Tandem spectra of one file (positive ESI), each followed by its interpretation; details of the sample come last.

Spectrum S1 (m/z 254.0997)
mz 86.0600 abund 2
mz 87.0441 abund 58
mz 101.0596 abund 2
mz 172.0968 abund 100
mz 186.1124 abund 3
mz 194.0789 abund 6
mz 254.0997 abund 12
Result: [M+Na]+ of C10H17NO5; best candidate, uncertain: 2-[acetyl(2-acetyloxyethyl)amino]ethyl acetate, CC(=O)OCCN(CCOC(C)=O)C(C)=O. Class: Carboxylic acids and derivatives. Retention time: 412 s.
Chance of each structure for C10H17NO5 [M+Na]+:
  2-[acetyl(2-acetyloxyethyl)amino]ethyl acetate, CC(=O)OCCN(CCOC(C)=O)C(C)=O 0.65
  none of these 0.35

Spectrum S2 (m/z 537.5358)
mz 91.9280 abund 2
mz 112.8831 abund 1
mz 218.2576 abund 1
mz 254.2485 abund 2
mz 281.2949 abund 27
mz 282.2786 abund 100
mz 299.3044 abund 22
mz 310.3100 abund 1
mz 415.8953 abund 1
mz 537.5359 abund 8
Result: [M+H]+ of C34H68N2O2; probably N-[2-(hexadecanoylamino)ethyl]hexadecanamide, CCCCCCCCCCCCCCCC(=O)NCCNC(=O)CCCCCCCCCCCCCCC or a near isomer. Class: Fatty Acyls. Retention time: 412 s.
Chance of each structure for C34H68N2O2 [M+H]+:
  N-[2-(hexadecanoylamino)ethyl]hexadecanamide, CCCCCCCCCCCCCCCC(=O)NCCNC(=O)CCCCCCCCCCCCCCC 0.73
  2-hexyl-N-[2-(2-hexyldecanoylamino)ethyl]decanamide, CCCCCCCCC(CCCCCC)C(=O)NCCNC(=O)C(CCCCCC)CCCCCCCC 0.04
  none of these 0.23

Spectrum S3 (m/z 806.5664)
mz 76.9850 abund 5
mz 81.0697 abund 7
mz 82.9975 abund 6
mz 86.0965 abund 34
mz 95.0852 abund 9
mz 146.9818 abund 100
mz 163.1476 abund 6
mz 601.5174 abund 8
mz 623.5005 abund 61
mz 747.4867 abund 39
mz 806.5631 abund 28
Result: Best ion formula, uncertain: C44H82NNaO8P+. Class: Glycerophospholipids. Retention time: 413 s.

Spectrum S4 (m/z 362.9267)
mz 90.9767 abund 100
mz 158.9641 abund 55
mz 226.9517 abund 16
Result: Likely salt cluster ion: C5H5O10Na6+. Retention time: 413 s.

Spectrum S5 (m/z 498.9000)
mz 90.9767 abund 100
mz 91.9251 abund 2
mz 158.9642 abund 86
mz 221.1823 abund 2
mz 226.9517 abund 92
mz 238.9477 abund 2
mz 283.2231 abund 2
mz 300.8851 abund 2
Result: Likely salt cluster ion: C7H3O10F6Na6+. Retention time: 413 s.

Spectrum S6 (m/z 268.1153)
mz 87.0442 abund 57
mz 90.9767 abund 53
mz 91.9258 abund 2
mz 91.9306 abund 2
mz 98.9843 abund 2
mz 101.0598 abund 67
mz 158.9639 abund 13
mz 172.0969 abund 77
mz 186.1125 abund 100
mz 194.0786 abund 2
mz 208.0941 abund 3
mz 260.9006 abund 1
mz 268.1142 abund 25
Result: Ion C11H19NNaO5+, likely [M+Na]+ of C11H19NO5; structure open. Class: Carboxylic acids and derivatives. This ion alone may not settle the call. Retention time: 415 s.

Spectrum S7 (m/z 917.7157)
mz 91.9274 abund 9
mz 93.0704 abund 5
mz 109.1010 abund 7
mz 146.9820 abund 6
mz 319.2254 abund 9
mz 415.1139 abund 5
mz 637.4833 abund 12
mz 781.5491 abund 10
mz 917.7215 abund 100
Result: Best ion formula, uncertain: C57H98NaO7+. Retention time: 415 s.

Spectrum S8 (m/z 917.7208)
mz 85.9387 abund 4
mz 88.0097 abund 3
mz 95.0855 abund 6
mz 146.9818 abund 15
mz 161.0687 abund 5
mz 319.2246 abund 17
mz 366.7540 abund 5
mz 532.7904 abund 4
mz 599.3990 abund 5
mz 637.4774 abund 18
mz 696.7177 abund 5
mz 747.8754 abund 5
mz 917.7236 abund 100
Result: Best ion formula, uncertain: C57H98NaO7+. A better scan would help confirm this. Retention time: 415 s.

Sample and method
Mass spectrometer: Q-Exactive
Run type: blank
Data set: Corn Time Laps II
Keywords: plant microbe interaction, non-targted metabolomics
